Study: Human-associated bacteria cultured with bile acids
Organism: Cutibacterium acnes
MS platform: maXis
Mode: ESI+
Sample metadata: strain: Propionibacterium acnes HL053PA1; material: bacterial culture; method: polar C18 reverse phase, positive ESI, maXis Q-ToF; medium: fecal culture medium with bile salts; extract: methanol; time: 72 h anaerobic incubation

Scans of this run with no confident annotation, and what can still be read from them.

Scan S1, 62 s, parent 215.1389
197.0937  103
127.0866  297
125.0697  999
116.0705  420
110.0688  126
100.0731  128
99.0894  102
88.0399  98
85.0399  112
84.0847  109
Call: Best ion formula, uncertain: C10H19N2O3+.

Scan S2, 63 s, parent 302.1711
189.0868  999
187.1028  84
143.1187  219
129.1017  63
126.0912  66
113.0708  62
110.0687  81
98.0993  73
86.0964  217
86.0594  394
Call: Ion C13H24N3O5+, likely [M+H]+ of C13H23N3O5; structure open. Class: Carboxylic acids and derivatives. Estimated probability 0.78.
Fragment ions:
  189.0868 = C7H13N2O4+
  143.1187 = C7H15N2O+
  129.1017 = C6H13N2O+
  126.0912 = C7H12NO+
  113.0708 = C5H9N2O+
  86.0964 = C5H12N+
  86.0594 = C4H8NO+
Ranked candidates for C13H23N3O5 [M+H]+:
  CCC(C)C(N)C(=O)N1CC(O)CC1C(=O)NCC(=O)O (in silico) (9%)
  CC(C)CC(NC(=O)CN)C(=O)N1CC(O)CC1C(=O)O (3%)
  CC(C)CC(N)C(=O)NCC(=O)N1CC(O)CC1C(=O)O (in silico) (3%)
  other (85%)

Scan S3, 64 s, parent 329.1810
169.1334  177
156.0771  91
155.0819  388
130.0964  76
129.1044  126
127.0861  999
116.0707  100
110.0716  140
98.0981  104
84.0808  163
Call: Best ion formula, uncertain: C14H25N4O5+. A better scan would help confirm this. Estimated probability 0.87.
Fragment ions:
  169.1334 = C9H17N2O+
  156.0771 = C6H10N3O2+
  155.0819 = C7H11N2O2+
  127.0861 = C6H11N2O+
  116.0707 = C5H10NO2+
  110.0716 = C5H8N3+
  84.0808 = C5H10N+

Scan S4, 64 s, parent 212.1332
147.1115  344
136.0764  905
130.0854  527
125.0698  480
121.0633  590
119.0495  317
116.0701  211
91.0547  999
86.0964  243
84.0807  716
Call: No formula scored well. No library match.

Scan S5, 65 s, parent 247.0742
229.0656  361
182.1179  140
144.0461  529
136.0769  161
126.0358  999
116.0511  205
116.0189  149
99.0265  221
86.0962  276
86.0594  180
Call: Best ion formula, uncertain: C9H15N2O4S+. A better scan would help confirm this.

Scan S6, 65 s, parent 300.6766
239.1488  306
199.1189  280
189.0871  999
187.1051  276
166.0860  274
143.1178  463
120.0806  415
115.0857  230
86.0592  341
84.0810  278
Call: Fragments with one fitting formula: 84.0810 C5H10N+. No formula scored well. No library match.

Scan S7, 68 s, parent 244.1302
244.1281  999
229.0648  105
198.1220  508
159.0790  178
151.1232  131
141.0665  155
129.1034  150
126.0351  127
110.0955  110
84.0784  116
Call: Best ion formula, uncertain: C10H18N3O4+. A better scan would help confirm this.

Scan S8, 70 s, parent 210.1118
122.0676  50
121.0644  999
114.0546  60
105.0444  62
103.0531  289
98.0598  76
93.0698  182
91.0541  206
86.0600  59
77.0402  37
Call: Ion formula C11H16NO3+; adduct and structure open. A better scan would help confirm this. Estimated probability 0.97.
Fragment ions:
  121.0644 = C8H9O+
  114.0546 = C5H8NO2+
  98.0598 = C5H8NO+
  93.0698 = C7H9+
  91.0541 = C7H7+
  86.0600 = C4H8NO+
